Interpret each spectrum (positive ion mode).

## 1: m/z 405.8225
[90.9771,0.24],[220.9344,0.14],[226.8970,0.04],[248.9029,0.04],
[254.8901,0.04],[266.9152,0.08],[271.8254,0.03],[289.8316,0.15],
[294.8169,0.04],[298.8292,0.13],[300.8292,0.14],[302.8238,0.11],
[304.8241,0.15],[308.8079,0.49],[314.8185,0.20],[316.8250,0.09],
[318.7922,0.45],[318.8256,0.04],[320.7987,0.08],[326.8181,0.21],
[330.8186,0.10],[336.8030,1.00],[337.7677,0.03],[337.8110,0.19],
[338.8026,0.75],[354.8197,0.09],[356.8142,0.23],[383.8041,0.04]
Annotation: Likely inorganic or metal-containing ion. Confidence 0.80. Elutes at 7.9 min.

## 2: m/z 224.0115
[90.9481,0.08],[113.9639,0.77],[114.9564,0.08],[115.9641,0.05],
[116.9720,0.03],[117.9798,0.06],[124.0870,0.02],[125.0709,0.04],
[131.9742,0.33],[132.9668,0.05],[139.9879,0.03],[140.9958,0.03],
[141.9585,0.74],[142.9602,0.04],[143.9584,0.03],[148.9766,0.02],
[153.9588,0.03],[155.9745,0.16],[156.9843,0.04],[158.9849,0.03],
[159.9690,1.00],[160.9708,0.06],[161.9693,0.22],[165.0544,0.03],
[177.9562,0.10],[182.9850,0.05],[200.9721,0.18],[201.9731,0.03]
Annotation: Likely inorganic or metal-containing ion. Confidence 0.80. Elutes at 8.0 min.

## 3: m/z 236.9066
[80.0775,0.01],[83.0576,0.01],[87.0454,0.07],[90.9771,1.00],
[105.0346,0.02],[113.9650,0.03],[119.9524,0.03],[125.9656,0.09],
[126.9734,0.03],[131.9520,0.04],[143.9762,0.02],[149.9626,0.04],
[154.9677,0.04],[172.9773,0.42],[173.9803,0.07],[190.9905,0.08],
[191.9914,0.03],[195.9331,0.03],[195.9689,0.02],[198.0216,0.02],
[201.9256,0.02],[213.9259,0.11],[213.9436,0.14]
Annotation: Likely inorganic or metal-containing ion. Confidence 0.80. Elutes at 8.0 min.

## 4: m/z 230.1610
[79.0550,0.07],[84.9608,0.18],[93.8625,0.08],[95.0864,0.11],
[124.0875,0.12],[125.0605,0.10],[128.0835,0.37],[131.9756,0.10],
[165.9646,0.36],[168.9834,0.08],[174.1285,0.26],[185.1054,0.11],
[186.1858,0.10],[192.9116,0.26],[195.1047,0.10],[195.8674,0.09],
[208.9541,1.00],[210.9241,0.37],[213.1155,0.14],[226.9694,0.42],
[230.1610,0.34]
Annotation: Fragments with one fitting formula: 124.0875 C6H10N3+. Elutes at 8.2 min.

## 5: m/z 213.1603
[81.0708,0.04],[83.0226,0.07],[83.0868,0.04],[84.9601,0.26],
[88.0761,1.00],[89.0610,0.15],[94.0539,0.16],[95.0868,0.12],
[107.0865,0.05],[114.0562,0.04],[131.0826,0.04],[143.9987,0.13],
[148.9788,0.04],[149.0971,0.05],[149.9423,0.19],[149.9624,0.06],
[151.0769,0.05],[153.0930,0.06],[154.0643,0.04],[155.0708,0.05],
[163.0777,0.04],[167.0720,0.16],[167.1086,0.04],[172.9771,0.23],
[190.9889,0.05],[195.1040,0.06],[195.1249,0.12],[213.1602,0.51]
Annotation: Ion formula probably C11H21N2O2+. The call may need more than this one scan. Elutes at 8.4 min.

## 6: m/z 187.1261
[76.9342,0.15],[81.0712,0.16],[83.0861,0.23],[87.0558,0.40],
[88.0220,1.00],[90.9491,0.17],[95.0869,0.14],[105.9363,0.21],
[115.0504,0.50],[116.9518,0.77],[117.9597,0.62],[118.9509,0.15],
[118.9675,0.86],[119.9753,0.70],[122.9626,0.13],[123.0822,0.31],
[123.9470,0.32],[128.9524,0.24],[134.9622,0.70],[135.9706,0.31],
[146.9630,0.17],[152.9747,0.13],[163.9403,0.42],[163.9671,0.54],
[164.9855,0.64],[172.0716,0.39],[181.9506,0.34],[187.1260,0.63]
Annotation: Likely inorganic or metal-containing ion. Confidence 0.80. Elutes at 8.5 min.

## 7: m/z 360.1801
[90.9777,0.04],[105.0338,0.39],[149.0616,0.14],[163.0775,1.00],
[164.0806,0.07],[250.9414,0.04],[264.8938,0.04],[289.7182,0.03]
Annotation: Composition C20H26NO5+; not identified further. Another ion of the same compound would help confirm this. Some main peaks are unassigned, so the spectrum may be mixed. Elutes at 8.5 min.

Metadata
MS platform: Orbitrap (Q-Exactive)
Study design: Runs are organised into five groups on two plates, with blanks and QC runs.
Run type: blank
